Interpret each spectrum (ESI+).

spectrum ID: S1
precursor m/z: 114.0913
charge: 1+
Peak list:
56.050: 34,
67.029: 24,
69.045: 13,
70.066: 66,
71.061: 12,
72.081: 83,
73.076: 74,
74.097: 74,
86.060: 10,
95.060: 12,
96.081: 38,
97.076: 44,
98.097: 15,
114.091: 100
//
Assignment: Likely formula C6H11NO ([M+H]+, ion C6H12NO+). Confidence 0.74. tR 426 s.
Fragment ions: 56.050: C3H6N+ | 70.066: C4H8N+ | 72.081: C4H10N+ | 86.060: C4H8NO+ | 96.081: C6H10N+ | 114.091: precursor

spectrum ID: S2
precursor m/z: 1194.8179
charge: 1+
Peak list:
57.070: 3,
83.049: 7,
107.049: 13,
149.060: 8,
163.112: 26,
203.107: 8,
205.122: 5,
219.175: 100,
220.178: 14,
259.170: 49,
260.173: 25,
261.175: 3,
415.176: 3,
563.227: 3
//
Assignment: [M+NH4]+ of C73H108O12, probably Antioxidant 1010, CC(C)(C)c1cc(CCC(=O)OCC(COC(=O)CCc2cc(C(C)(C)C)c(O)c(C(C)(C)C)c2)(COC(=O)CCc2cc(C(C)(C)C)c(O)c(C(C)(C)C)c2)COC(=O)CCc2cc(C(C)(C)C)c(O)c(C(C)(C)C)c2)cc(C(C)(C)C)c1O. Confidence 0.73. tR 426 s.
Structure candidates for C73H108O12 [M+NH4]+, most likely first: Antioxidant 1010, CC(C)(C)c1cc(CCC(=O)OCC(COC(=O)CCc2cc(C(C)(C)C)c(O)c(C(C)(C)C)c2)(COC(=O)CCc2cc(C(C)(C)C)c(O)c(C(C)(C)C)c2)COC(=O)CCc2cc(C(C)(C)C)c(O)c(C(C)(C)C)c2)cc(C(C)(C)C)c1O 0.73 | something else 0.27
Fragment ions: 83.049: C5H7O+ | 107.049: C7H7O+ hydroxybenzyl | 149.060: C9H9O2+ | 163.112: C11H15O+ | 203.107: C13H15O2+ | 205.122: C13H17O2+ | 219.175: C15H23O+ | 259.170: C17H23O2+

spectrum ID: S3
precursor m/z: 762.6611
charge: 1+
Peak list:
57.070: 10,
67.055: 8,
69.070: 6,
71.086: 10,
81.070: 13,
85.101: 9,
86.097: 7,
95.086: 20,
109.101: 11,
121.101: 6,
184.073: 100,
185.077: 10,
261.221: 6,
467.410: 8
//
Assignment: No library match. Formula: undetermined. Low-mass fragments fit 121.101 C9H13+, 109.101 C8H13+, 95.086 C7H11+, 86.097 C5H12N+, 85.101 C6H13+, 81.070 C6H9+, 71.086 C5H11+, 69.070 C5H9+, 67.055 C5H7+, 57.070 C4H9+. tR 428 s.

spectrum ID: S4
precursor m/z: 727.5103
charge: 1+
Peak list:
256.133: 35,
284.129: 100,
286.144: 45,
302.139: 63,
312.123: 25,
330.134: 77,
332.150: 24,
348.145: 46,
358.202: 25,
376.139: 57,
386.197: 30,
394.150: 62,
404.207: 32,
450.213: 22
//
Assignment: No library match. Tentative formulas, best first: C39H71N2O10+ 0.48. tR 430 s.

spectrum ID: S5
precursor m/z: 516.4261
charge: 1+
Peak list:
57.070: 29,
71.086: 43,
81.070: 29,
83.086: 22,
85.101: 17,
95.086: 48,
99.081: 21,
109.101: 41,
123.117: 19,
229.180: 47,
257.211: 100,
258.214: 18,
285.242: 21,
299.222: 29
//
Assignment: Ion formula probably C29H58NO6+. tR 431 s.
Fragment ions: 57.070: C4H9+ | 71.086: C5H11+ | 81.070: C6H9+ | 83.086: C6H11+ | 85.101: C6H13+ | 95.086: C7H11+ | 99.081: C6H11O+ | 109.101: C8H13+ | 123.117: C9H15+ | 229.180: C13H25O3+ | 257.211: C15H29O3+ | 285.242: C17H33O3+ | 299.222: C17H31O4+

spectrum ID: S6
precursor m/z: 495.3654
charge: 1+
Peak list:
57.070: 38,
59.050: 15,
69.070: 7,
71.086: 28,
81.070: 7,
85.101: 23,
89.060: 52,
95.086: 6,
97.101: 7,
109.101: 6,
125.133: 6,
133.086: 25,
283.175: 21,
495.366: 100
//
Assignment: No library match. Tentative formulas, best first: C24H51N2O8+ 0.09. Low-mass fragments fit 133.086 C6H13O3+, 125.133 C9H17+, 109.101 C8H13+, 97.101 C7H13+, 95.086 C7H11+, 89.060 C4H9O2+, 85.101 C6H13+, 81.070 C6H9+, 71.086 C5H11+, 69.070 C5H9+, 59.050 C3H7O+, 57.070 C4H9+. Possible markers: 133.086 (polyethylene glycol unit), 89.060 (polyethylene glycol unit). tR 431 s.

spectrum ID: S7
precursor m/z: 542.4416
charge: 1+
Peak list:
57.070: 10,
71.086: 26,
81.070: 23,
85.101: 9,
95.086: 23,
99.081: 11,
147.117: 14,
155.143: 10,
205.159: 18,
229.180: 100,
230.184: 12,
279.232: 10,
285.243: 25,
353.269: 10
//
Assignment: Likely formula C31H56O6 ([M+NH4]+, ion C31H60NO6+). Likely class: Glycerolipids. Confidence 0.97. tR 433 s.
Fragment ions: 57.070: C4H9+ | 71.086: C5H11+ | 81.070: C6H9+ | 85.101: C6H13+ | 95.086: C7H11+ | 99.081: C6H11O+ | 147.117: C11H15+ | 155.143: C10H19O+ | 205.159: C14H21O+ | 229.180: C13H25O3+ | 279.232: C18H31O2+ | 285.243: C17H33O3+ | 353.269: C21H37O4+

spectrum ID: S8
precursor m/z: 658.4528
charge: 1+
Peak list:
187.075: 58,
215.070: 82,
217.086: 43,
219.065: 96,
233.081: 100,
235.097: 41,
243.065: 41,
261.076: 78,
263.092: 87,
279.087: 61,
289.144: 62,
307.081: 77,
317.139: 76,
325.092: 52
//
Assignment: Ion formula probably C35H64NO10+. Confidence 0.67. tR 434 s.
Fragment ions: 187.075: C12H11O2+ | 215.070: C13H11O3+ | 217.086: C13H13O3+ | 219.065: C12H11O4+ | 233.081: C13H13O4+ | 235.097: C13H15O4+ | 243.065: C14H11O4+ | 261.076: C14H13O5+ | 263.092: C14H15O5+ | 279.087: C14H15O6+ | 289.144: C17H21O4+ | 307.081: C15H15O7+ | 317.139: C18H21O5+ | 325.092: C15H17O8+

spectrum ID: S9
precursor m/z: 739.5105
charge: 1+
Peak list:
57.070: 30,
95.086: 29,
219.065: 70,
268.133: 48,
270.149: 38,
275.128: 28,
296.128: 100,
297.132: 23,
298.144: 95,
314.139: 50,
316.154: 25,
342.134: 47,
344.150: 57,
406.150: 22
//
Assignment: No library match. Formula: undetermined. Low-mass fragments fit 95.086 C7H11+, 57.070 C4H9+. tR 434 s.

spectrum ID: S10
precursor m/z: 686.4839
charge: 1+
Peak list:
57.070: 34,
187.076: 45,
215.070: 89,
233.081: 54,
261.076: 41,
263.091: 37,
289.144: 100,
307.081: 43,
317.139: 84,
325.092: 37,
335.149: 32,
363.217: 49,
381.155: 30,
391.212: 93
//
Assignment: Ion formula probably C37H68NO10+. This scan alone may not settle the call. Confidence 0.72. tR 435 s.
Fragment ions: 57.070: C4H9+ | 187.076: C12H11O2+ | 215.070: C13H11O3+ | 233.081: C13H13O4+ | 261.076: C14H13O5+ | 263.091: C14H15O5+ | 289.144: C17H21O4+ | 307.081: C15H15O7+ | 317.139: C18H21O5+ | 325.092: C15H17O8+ | 335.149: C18H23O6+ | 363.217: C21H31O5+

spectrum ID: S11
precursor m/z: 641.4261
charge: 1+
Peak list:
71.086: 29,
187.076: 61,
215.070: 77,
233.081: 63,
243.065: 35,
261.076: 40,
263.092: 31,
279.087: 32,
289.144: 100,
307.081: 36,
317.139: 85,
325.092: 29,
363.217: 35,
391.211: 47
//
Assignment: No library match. Formula: undetermined. Low-mass fragments fit 71.086 C5H11+. tR 435 s.

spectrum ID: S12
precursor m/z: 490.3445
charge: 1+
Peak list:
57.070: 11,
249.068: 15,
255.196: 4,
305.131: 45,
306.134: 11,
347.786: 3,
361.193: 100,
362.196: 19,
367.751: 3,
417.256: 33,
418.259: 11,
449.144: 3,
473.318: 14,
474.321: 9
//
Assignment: Ion formula probably C29H49NO3P+. Likely class: Benzene and substituted derivatives. This scan alone may not settle the call. Confidence 0.77. tR 437 s.
Structure candidates for C29H45O3P [M+NH4]+, most likely first: bis(2,4-ditert-butylphenyl) methyl phosphite, COP(Oc1ccc(C(C)(C)C)cc1C(C)(C)C)Oc1ccc(C(C)(C)C)cc1C(C)(C)C 0.29 | CC(C)(C)c1ccc(OP(C)(=O)Oc2ccc(C(C)(C)C)cc2C(C)(C)C)c(C(C)(C)C)c1 0.08 | something else 0.63
Fragment ions: 57.070: C4H9+ | 249.068: C13H14O3P+ | 305.131: C17H22O3P+ | 361.193: C21H30O3P+ | 417.256: C25H38O3P+ | 473.318: C29H46O3P+

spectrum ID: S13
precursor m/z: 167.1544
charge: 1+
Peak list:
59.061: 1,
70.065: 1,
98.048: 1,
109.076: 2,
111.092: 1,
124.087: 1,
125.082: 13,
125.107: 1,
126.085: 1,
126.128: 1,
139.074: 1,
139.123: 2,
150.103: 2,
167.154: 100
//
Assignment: Ion formula probably C10H19N2+. This scan alone may not settle the call. tR 438 s.

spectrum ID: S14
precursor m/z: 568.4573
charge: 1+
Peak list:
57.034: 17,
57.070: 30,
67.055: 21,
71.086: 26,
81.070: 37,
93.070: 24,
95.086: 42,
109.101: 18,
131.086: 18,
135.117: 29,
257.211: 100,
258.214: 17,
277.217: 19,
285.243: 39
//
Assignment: Ion formula probably C33H62NO6+. tR 441 s.
Fragment ions: 57.034: C3H5O+ | 57.070: C4H9+ | 67.055: C5H7+ | 71.086: C5H11+ | 81.070: C6H9+ | 93.070: C7H9+ | 95.086: C7H11+ | 109.101: C8H13+ | 131.086: C10H11+ | 135.117: C10H15+ | 257.211: C15H29O3+ | 277.217: C18H29O2+ | 285.243: C17H33O3+

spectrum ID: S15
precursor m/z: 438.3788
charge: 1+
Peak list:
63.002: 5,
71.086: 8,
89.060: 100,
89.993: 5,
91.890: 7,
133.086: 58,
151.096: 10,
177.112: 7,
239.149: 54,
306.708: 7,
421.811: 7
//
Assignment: Likely formula C23H48O6 ([M+NH4]+, ion C23H52NO6+). Likely class: Organooxygen compounds. Confidence 0.88. tR 441 s.
Structure candidates for C23H48O6 [M+NH4]+, most likely first: 2-[2-[2-[2-(2-tridecoxyethoxy)ethoxy]ethoxy]ethoxy]ethanol, CCCCCCCCCCCCCOCCOCCOCCOCCOCCO 0.13 | CCCCCCCCCCCC(C)OCCOCCOCCOCCOCCO (in silico) 0.08 | CCCCCCCC(CCCCC)OCCOCCOCCOCCOCCO 0.03 | something else 0.76
Fragment ions: 71.086: C5H11+ | 151.096: C6H15O4+ | 239.149: C10H23O6+

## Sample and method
Species: Homo sapiens
Mass spectrometer: Q Exactive
Study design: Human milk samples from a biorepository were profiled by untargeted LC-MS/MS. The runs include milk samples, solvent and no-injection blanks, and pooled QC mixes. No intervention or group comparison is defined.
Material: human milk
Accession: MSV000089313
